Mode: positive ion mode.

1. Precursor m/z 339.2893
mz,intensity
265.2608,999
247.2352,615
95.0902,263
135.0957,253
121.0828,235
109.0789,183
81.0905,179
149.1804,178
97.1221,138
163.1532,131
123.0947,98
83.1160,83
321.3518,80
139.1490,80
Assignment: Ion formula probably C21H39O3+. This scan alone may not settle the call. Much of the strong signal is not assigned to this ion. Elutes at 23.4 min.

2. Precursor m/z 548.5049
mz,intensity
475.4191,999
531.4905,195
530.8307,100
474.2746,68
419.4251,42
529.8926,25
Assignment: The ion is C35H66NO3+. This scan alone may not settle the call. Elutes at 23.4 min.

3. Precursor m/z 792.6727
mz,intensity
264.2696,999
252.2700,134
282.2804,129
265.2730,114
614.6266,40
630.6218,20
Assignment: Probably HexCer 42:2;O2, C48H91NO8, as [M+H-H2O]+. Elutes at 23.5 min.
Peak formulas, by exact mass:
  614.6266 C42H80NO+ (loss of C6H10O6)
  282.2804 C18H36NO+
  264.2696 C18H34N+
  252.2700 C17H34N+

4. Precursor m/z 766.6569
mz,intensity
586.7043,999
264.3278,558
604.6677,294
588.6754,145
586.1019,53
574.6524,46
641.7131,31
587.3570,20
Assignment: The ion is C46H88NO7+. This scan alone may not settle the call. Much of the strong signal is not assigned to this ion. Elutes at 23.5 min.

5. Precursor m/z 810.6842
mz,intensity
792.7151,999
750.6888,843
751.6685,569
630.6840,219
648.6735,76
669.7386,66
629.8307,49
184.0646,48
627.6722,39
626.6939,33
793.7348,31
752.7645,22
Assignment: The ion is C48H92NO8+. This scan alone may not settle the call. Elutes at 23.5 min.

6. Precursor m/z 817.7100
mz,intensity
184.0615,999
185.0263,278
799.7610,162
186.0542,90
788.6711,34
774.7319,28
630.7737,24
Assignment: Ion formula probably C47H96N2O6P+. The selected precursor is its M+2 isotope peak. Elutes at 23.5 min.

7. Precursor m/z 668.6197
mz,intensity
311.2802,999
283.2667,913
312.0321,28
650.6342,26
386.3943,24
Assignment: Ion formula probably C41H82NO5+. This scan alone may not settle the call. Elutes at 23.6 min.

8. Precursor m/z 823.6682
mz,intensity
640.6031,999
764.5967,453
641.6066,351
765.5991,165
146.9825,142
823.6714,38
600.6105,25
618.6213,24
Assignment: Ion C46H93N2NaO6P+, likely [M+Na]+ of C46H93N2O6P; structure open. Likely class: Sphingolipids. Elutes at 23.7 min.
Peak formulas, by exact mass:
  823.6714 C46H93N2NaO6P+ (precursor)
  764.5967 C43H84NNaO6P+ (loss of C3H9N)
  146.9825 C2H5NaO4P+

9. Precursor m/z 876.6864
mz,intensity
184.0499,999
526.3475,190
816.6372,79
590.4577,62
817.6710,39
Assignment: Ion formula probably C52H95NO7P+. This scan alone may not settle the call. Elutes at 23.7 min.
Peak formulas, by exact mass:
  590.4577 C32H65NO6P+

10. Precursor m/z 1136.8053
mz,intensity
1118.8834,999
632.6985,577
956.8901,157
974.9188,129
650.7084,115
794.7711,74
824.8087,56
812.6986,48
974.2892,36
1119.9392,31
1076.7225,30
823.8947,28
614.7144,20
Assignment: Ion formula probably C60H114NO18+. This scan alone may not settle the call. Much of the strong signal is not assigned to this ion. Elutes at 23.7 min.

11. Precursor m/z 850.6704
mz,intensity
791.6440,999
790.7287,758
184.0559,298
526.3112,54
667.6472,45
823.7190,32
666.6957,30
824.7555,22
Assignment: Ion formula probably C50H93NO7P+. This scan alone may not settle the call. Much of the strong signal is not assigned to this ion. Elutes at 23.8 min.

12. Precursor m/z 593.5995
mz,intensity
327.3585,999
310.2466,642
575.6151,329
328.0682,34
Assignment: Ion formula probably C38H77N2O2+. This scan alone may not settle the call. Much of the strong signal is not assigned to this ion. Elutes at 23.9 min.

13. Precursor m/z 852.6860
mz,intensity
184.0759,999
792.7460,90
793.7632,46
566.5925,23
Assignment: Probably PC O-42:4, C50H94NO7P, as [M+H]+. Elutes at 23.9 min.
Peak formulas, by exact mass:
  184.0759 C12H10NO+

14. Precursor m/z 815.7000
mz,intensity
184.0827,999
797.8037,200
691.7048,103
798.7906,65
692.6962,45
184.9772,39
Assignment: Ion formula probably C47H96N2O6P+. Elutes at 24.0 min.

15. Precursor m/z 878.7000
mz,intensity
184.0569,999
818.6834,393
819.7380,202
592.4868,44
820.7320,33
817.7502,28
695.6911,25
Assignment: Ion formula probably C52H97NO7P+. This scan alone may not settle the call. Elutes at 24.0 min.

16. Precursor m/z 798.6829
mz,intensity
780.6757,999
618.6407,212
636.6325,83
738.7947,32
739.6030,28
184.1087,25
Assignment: Probably HexCer 41:1;O2, C47H91NO8, as [M+H]+. Elutes at 24.0 min.
Peak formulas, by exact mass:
  780.6757 C47H90NO7+ (loss of H2O)
  636.6325 C41H82NO3+ (loss of C6H10O5)

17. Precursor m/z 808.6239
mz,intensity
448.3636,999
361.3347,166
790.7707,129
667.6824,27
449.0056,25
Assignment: The ion is C47H87NO7P+. This scan alone may not settle the call. Elutes at 24.1 min.

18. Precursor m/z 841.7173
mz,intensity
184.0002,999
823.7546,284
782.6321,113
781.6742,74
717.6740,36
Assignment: Ion formula probably C49H98N2O6P+. This scan alone may not settle the call. Elutes at 24.1 min.

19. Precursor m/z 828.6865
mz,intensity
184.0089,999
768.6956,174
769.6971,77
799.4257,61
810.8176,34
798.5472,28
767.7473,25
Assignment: The ion is C48H95NO7P+. This scan alone may not settle the call. Elutes at 24.1 min.

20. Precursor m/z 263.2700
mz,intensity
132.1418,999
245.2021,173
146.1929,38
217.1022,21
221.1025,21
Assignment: Ion formula probably C14H35N2O2+. This scan alone may not settle the call. Much of the strong signal is not assigned to this ion. Elutes at 24.2 min.

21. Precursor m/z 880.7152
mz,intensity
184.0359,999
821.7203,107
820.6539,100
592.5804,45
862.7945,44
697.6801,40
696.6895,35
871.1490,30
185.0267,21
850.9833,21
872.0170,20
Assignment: The ion is C52H99NO7P+. This scan alone may not settle the call. Elutes at 24.3 min.

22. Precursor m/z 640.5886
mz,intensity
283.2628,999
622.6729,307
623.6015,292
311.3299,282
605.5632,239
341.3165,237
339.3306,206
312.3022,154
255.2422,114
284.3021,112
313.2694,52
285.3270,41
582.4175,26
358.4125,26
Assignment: Ion formula probably C39H78NO5+. Elutes at 24.3 min.

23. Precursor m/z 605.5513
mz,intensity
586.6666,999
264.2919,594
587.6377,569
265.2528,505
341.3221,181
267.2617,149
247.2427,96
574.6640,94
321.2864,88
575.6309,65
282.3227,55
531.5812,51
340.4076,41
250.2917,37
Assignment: Ion formula probably C39H73O4+. Elutes at 24.3 min.

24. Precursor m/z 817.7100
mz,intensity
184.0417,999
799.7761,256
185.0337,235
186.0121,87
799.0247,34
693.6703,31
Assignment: Ion formula probably C47H96N2O6P+. The selected precursor is its M+2 isotope peak. Elutes at 24.4 min.

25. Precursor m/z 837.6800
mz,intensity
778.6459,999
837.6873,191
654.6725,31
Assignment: A weak lead: SM 42:1;O2, C47H95N2O6P, [M+Na]+. This scan alone may not settle the call. Elutes at 24.4 min.
Peak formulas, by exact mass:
  837.6873 C47H95N2NaO6P+ (precursor)
  778.6459 C45H90NNaO5P+ (loss of C2H5NO)

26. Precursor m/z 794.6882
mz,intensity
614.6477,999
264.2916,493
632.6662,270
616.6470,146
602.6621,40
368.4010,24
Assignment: The ion is C48H92NO7+. This scan alone may not settle the call. Elutes at 24.4 min.

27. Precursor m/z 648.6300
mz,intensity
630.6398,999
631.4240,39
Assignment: The ion is C42H82NO3+. This scan alone may not settle the call. Much of the strong signal is not assigned to this ion. Elutes at 24.5 min.

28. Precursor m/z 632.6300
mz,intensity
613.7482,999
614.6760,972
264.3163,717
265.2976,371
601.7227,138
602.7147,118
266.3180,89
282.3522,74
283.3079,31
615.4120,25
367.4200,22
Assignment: Likely inorganic or metal-containing ion. Elutes at 24.5 min.

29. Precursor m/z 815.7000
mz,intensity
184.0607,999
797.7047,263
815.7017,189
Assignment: Ion formula probably C47H96N2O6P+. Elutes at 24.6 min.

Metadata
Mass spectrometer: LTQ Velos ETD
Run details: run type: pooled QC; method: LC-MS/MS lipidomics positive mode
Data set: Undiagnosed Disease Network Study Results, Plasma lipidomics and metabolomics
